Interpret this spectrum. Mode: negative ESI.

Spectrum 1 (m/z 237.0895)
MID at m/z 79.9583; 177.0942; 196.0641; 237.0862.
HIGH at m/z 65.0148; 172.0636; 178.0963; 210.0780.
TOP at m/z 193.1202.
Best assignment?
The ion is C10H18ClO4-. Another ion of the same compound would help confirm this. Much of the strong signal is not assigned to this ion. It comes off at 1.5 min. Collision energy 77.

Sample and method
Organism or sample type: Escherichia coli
MS platform: Thermo Orbitrap Exploris 240
Treatment: untreated growth control
Strain: clinical isolate
Time: 2 h
Material: bacterial cell pellet
This injection: sample source: E coli bacteria medium supernatant; timepoint: 2h
Data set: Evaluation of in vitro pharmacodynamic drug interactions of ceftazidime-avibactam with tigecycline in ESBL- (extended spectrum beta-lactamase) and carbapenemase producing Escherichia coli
